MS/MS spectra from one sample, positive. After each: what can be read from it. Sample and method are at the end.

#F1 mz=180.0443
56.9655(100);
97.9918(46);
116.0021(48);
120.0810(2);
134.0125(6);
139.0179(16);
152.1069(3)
Probably not a sample metabolite as such: calcium adduct ion, CaC6H10N3O+. Confidence 0.94. RT = 4.9 min

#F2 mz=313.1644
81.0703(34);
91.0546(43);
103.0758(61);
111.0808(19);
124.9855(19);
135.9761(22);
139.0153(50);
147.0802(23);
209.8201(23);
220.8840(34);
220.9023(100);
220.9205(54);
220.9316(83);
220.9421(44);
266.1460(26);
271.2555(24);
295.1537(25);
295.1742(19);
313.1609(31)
The ion is C16H25O6+. Another ion of the same compound would help confirm this. RT = 4.8 min

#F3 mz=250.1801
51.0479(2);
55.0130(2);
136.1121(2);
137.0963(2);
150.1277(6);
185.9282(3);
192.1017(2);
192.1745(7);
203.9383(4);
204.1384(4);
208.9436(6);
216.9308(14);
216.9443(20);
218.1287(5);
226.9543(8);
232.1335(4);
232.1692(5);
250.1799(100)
The ion is C15H24NO2+. This scan alone may not settle the call. RT = 4.9 min

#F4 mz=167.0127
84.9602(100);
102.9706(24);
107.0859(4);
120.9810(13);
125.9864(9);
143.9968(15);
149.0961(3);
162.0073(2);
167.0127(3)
Likely inorganic or metal-containing ion. Confidence 0.80. RT = 4.8 min

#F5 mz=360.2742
97.1017(2);
109.1014(4);
114.1280(100) (C7H16N+);
154.1226(24) (C9H16NO+);
220.8922(6);
220.9117(5);
220.9245(6);
220.9355(5);
228.1592(10) (C12H22NO3+);
229.1436(6) (C12H21O4+);
246.1699(59) (C12H24NO4+);
360.2745(37) (precursor)
Likely formula C19H37NO5 ([M+H]+, ion C19H38NO5+). Confidence 0.83. RT = 4.6 min

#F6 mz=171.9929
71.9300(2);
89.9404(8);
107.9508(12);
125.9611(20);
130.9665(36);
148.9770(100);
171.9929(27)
Likely inorganic or metal-containing ion. Confidence 0.80. RT = 4.7 min

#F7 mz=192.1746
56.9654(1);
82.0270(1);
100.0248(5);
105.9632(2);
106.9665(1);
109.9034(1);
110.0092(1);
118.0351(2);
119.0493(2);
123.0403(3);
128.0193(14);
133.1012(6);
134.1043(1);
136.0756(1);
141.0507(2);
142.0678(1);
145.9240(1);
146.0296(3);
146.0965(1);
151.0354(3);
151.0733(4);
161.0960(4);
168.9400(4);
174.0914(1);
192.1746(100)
Precursor loses C3H9N to 133.1012. Small ions: 133.1012 C10H13+. RT = 4.8 min

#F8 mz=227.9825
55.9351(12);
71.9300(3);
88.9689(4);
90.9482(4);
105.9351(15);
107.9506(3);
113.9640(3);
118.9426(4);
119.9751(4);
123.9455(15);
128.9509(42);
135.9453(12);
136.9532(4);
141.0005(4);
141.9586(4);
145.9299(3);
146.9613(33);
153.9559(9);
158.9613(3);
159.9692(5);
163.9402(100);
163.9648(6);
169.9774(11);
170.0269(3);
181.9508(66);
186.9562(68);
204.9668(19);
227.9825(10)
Likely inorganic or metal-containing ion. Confidence 0.80. RT = 4.8 min

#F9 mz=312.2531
59.0498(4) (C3H7O+);
69.0706(2) (C5H9+);
88.8952(2);
100.1125(23) (C6H14N+);
103.0759(11) (C5H11O2+);
109.1017(3) (C8H13+);
124.1069(2);
126.1132(2);
130.0496(2) (C5H8NO3+);
154.1225(9) (C9H16NO+);
172.1331(12) (C9H18NO2+);
185.7820(2);
207.1617(4) (C13H21NO+•);
210.1118(2);
220.9023(8);
220.9182(6);
220.9297(8);
220.9403(4);
254.2115(22) (C15H28NO2+ loss of C3H6O);
277.1436(3);
294.1695(20);
301.6848(2);
312.2531(100) (precursor)
Tentative composition C18H34NO3+. Confidence 0.64. RT = 4.7 min

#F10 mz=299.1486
71.0498(9) (C4H7O+);
81.0705(7) (C6H9+);
93.0705(2);
95.0496(3);
95.0860(7) (C7H11+);
99.0445(92) (C5H7O2+);
99.0920(2);
101.0602(2);
109.1013(4);
119.0857(16) (C9H11+);
123.0806(28) (C8H11O+);
125.0600(7) (C7H9O2+);
127.0754(4);
137.0961(7) (C9H13O+);
147.0804(10) (C10H11O+);
155.1067(9) (C9H15O2+);
165.0911(30) (C10H13O2+);
183.1016(100) (C10H15O3+);
189.0909(2);
191.1069(2);
201.1120(4);
207.1380(3);
216.9045(41);
249.1485(2);
263.1277(4);
299.1464(3) (precursor)
Likely formula C15H22O6 ([M+H]+, ion C15H23O6+). Confidence 0.90. RT = 4.9 min

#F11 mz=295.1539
59.0499(31) (C3H7O+);
75.0447(11) (C3H7O2+);
93.0705(10) (C7H9+);
95.0496(12) (C6H7O+);
103.0757(100) (C5H11O2+);
107.0858(6) (C8H11+);
109.0651(9) (C7H9O+);
111.0444(9) (C6H7O2+);
131.0857(9) (C10H11+);
145.1014(10) (C11H13+);
147.0804(17) (C10H11O+);
149.0960(17) (C10H13O+);
159.0802(8) (C11H11O+);
161.0963(11) (C11H13O+);
161.1172(8) (C8H17O3+);
173.0965(11) (C12H13O+);
175.1119(7) (C12H15O+);
185.0968(7) (C13H13O+);
189.0913(9) (C12H13O2+);
191.1069(12) (C12H15O2+);
203.1065(9) (C13H15O2+ loss of C3H8O3);
217.1223(7) (C14H17O2+ loss of C2H6O3);
235.1326(6) (C14H19O3+ loss of C2H4O2);
259.1334(15) (C16H19O3+ loss of 2 H2O);
263.1832(6);
277.1434(15) (C16H21O4+ loss of H2O);
277.1991(7);
295.1515(40) (precursor)
Likely formula C16H22O5 ([M+H]+, ion C16H23O5+). Confidence 0.76. RT = 4.8 min

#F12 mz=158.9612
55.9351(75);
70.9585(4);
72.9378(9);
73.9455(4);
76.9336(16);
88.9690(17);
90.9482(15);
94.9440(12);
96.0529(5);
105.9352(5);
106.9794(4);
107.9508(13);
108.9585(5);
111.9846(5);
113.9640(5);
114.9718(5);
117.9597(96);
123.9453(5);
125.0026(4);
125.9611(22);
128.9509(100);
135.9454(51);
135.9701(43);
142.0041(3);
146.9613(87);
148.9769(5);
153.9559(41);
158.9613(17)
Likely inorganic or metal-containing ion. Confidence 0.80. RT = 4.8 min

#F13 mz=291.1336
138.0909(5) (C8H12NO+);
140.0705(4) (C7H10NO2+);
154.0497(5) (C7H8NO3+);
173.0953(2);
188.1062(2);
196.0612(2) (C9H10NO4+ loss of C6H9N);
200.1067(4) (C13H14NO+ loss of C2H5NO3);
205.1697(3);
216.1020(2) (C13H14NO2+ loss of C2H5NO2);
217.9819(19);
217.9955(7);
228.1016(14) (C14H14NO2+ loss of CH5NO2);
242.1051(2) (C14H14N2O2+•);
243.1127(6) (C14H15N2O2+ loss of CH4O2);
245.1283(11) (C14H17N2O2+ loss of CH2O2);
246.1123(9) (C14H16NO3+ loss of CH3NO);
255.1126(4) (C15H15N2O2+ loss of 2 H2O);
256.0961(3);
261.1231(4) (C14H17N2O3+ loss of CH2O);
273.1231(12) (C15H17N2O3+ loss of H2O);
274.1073(10) (C15H16NO4+ loss of NH3);
291.1333(100) (precursor)
Likely formula C15H18N2O4 ([M+H]+, ion C15H19N2O4+). Confidence 0.76. RT = 4.7 min

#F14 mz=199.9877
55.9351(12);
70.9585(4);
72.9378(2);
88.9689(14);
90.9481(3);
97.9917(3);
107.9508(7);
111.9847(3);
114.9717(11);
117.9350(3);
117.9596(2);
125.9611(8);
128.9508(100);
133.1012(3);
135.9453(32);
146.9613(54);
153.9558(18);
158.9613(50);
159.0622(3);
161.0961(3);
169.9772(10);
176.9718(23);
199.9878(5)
Likely inorganic or metal-containing ion. Confidence 0.80. RT = 4.8 min

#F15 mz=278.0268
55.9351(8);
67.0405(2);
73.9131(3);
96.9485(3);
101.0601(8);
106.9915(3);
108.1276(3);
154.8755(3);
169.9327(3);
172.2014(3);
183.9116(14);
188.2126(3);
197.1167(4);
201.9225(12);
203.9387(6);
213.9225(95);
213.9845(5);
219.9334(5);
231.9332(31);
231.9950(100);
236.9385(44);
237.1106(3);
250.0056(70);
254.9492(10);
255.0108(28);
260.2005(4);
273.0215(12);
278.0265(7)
Likely metal adduct ion. Confidence 0.59. RT = 4.8 min

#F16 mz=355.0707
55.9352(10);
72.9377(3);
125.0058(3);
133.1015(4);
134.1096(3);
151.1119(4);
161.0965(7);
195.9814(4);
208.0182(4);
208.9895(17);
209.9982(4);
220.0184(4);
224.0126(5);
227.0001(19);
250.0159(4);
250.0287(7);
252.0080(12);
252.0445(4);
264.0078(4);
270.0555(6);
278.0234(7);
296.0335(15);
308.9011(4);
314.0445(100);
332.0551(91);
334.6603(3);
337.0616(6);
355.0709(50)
Probably not a sample metabolite as such: iron adduct ion, FeC14H21NO6+. Confidence 0.56. RT = 4.8 min

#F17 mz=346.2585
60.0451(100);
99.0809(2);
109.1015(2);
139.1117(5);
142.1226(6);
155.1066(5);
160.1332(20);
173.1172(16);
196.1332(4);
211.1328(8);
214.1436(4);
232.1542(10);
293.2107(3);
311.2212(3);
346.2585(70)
Small ions: 173.1172 C9H17O3+, 160.1332 C8H18NO2+, 155.1066 C9H15O2+, 142.1226 C8H16NO+. RT = 4.7 min

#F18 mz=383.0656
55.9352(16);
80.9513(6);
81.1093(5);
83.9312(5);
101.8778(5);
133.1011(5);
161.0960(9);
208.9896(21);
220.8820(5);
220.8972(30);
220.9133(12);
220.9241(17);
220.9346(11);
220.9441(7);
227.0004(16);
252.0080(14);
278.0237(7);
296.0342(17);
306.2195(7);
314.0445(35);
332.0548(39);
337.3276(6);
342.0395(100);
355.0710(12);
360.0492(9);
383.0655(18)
Precursor loses CO to 355.0710. Small ions: 161.0960 C11H13O+, 133.1011 C10H13+. Tentative formulas, best first: C14H15N4O7S+ (59% of fragment height). RT = 4.8 min

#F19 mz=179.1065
55.9351(4);
59.0498(1) (C3H7O+);
88.9689(3);
91.0547(2) (C7H7+ loss of C4H8O2);
93.0704(4) (C7H9+ loss of C4H6O2);
95.0495(1) (C6H7O+ loss of C5H8O);
105.0702(3) (C8H9+ loss of C3H6O2);
107.0859(12) (C8H11+ loss of C3H4O2);
109.1016(1) (C8H13+ loss of C3H2O2);
111.9847(1);
114.9717(1);
119.0857(3) (C9H11+ loss of C2H4O2);
121.0649(2) (C8H9O+ loss of C3H6O);
121.1012(1);
123.0441(1) (C7H7O2+ loss of C4H8);
123.1170(1);
128.9509(18);
133.1012(21) (C10H13+ loss of CH2O2);
135.1169(2) (C10H15+ loss of CO2);
137.0597(1) (C8H9O2+ loss of C3H6);
137.0962(2) (C9H13O+ loss of C2H2O);
141.9823(1);
146.9613(17);
151.1118(2) (C10H15O+ loss of CO);
155.9747(2);
161.0960(12) (C11H13O+ loss of H2O);
169.9773(9);
179.1066(100) (precursor)
Likely formula C11H14O2 ([M+H]+, ion C11H15O2+). Confidence 0.74. RT = 4.8 min

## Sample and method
Source given for the study: environmental samples
Study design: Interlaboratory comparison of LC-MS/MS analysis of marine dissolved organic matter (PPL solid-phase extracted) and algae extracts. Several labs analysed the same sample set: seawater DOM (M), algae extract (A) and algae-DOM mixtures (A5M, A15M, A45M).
Extract: PPL solid-phase extraction
Method: laboratory 8
Material: algae extract
Dataset: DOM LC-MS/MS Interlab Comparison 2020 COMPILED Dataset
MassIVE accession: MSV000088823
